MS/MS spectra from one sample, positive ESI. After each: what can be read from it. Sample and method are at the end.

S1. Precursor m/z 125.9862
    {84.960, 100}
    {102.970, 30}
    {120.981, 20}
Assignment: Reads as calcium adduct ion (CaC3H4NO2+). Estimated probability 0.65. RT 11.5 min.

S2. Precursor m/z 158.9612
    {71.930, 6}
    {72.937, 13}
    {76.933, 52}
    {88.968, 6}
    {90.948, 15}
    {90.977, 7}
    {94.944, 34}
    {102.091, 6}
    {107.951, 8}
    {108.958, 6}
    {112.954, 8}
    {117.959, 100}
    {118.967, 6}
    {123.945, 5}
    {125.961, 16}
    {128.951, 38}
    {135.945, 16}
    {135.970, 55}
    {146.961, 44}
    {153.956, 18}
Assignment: Reads as inorganic or metal-containing ion. Estimated probability 0.80. RT 11.5 min.

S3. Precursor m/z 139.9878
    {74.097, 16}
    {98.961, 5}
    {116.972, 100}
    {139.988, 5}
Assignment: Reads as inorganic or metal-containing ion. Estimated probability 0.80. RT 11.4 min.

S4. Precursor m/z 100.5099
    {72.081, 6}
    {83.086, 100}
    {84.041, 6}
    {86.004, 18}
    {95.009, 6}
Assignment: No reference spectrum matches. Formula: undetermined. RT 11.3 min.

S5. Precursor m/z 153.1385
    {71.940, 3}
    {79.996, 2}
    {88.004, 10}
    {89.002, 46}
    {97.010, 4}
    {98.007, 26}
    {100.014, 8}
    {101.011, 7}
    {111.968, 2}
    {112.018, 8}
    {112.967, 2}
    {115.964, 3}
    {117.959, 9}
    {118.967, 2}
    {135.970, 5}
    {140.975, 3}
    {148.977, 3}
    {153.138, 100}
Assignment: Ion formula probably C9H17N2+. The call may need more than this one scan. RT 11.6 min.

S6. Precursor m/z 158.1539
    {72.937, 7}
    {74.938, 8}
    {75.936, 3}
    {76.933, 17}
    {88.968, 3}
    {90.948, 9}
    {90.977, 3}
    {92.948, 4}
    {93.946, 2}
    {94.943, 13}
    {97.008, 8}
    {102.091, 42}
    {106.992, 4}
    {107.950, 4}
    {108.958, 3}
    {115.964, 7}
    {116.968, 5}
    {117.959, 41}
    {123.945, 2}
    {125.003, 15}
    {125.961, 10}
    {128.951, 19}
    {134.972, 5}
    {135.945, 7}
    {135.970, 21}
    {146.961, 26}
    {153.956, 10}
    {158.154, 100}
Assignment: Ion C9H20NO+, likely [M+H]+ of C9H19NO; structure open. Much of the strong signal is not assigned to this ion. RT 11.5 min.

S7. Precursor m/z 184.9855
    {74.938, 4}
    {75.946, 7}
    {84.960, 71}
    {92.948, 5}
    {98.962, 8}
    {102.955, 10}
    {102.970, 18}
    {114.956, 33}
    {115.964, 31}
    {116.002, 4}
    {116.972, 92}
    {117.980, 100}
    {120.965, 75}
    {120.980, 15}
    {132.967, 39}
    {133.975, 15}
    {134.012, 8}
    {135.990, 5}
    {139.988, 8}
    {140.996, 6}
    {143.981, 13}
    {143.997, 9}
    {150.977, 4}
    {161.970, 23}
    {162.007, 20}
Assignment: Reads as inorganic or metal-containing ion. Estimated probability 0.80. RT 11.4 min.

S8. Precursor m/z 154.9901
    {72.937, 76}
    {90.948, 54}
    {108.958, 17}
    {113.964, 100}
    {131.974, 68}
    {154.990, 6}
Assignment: Reads as inorganic or metal-containing ion. Estimated probability 0.80. RT 11.5 min.

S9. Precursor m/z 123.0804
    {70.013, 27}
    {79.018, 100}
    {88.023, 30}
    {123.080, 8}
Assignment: Ion C8H11O+, likely [M+H]+ of C8H10O; structure open. Estimated probability 0.89. RT 11.4 min.
Chance of each structure for C8H10O [M+H]+: 4-Methylbenzyl alcohol, Cc1ccc(CO)cc1 32% | none of these 68%
Peaks: 123.080 = C8H11O+ precursor | 79.018 = C5H3O+

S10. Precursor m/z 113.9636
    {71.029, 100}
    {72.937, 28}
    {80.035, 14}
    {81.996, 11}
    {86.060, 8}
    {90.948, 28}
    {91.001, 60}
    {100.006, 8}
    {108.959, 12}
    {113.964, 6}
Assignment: Reads as iron adduct ion (FeC2H4NO+). A better scan would help confirm this. Estimated probability 0.91. RT 11.5 min.

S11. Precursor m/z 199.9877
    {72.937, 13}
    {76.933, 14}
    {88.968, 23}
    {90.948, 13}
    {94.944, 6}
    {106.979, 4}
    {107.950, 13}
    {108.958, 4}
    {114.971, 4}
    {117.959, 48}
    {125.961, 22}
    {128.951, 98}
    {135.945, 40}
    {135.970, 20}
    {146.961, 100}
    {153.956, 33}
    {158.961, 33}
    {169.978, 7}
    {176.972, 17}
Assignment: Reads as inorganic or metal-containing ion. Estimated probability 0.80. RT 11.4 min.

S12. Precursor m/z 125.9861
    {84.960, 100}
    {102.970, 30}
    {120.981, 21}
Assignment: Reads as calcium adduct ion (CaC3H4NO2+). Estimated probability 0.65. RT 11.6 min.

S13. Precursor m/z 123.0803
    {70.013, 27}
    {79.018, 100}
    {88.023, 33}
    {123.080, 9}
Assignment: Ion C8H11O+, likely [M+H]+ of C8H10O; structure open. Estimated probability 0.90. RT 11.6 min.
Chance of each structure for C8H10O [M+H]+: 4-Methylbenzyl alcohol, Cc1ccc(CO)cc1 32% | none of these 68%
Peaks: 123.080 = C8H11O+ precursor | 79.018 = C5H3O+

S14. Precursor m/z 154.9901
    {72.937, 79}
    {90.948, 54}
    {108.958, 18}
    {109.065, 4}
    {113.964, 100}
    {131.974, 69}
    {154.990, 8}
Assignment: Reads as inorganic or metal-containing ion. Estimated probability 0.80. RT 11.3 min.

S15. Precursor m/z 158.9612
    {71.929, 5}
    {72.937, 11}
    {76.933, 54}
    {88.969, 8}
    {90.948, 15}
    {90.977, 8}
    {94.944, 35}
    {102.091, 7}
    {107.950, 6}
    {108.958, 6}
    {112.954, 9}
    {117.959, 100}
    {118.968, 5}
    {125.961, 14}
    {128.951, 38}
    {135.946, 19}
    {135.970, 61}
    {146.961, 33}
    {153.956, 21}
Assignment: Reads as inorganic or metal-containing ion. Estimated probability 0.80. RT 11.3 min.

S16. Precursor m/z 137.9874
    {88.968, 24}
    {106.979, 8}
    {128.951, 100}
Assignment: Reads as inorganic or metal-containing ion. Estimated probability 0.80. RT 11.4 min.

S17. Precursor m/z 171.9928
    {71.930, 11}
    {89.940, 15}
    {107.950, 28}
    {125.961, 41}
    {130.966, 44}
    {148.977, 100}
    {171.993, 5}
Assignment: Reads as inorganic or metal-containing ion. Estimated probability 0.80. RT 11.5 min.

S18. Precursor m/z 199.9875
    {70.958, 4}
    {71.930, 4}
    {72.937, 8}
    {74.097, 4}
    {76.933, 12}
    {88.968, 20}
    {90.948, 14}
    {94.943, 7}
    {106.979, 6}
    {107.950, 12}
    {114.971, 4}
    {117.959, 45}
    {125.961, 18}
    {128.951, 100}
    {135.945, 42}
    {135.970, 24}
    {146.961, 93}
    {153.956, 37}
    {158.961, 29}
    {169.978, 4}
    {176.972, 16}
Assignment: Reads as inorganic or metal-containing ion. Estimated probability 0.80. RT 11.7 min.

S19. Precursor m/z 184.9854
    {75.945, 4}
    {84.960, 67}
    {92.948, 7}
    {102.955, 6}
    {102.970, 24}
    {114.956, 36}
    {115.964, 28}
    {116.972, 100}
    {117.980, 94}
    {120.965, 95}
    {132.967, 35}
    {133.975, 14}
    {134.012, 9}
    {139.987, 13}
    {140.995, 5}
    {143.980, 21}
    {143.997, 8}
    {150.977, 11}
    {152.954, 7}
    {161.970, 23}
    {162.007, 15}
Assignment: Reads as inorganic or metal-containing ion. Estimated probability 0.80. RT 11.6 min.

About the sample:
Instrument: Q Exactive
Sample metadata: method: Q Exactive, Scherzo column; run type: blank
Data set: Fungal symbiont annotation validation
Tags: Fungal symbiont
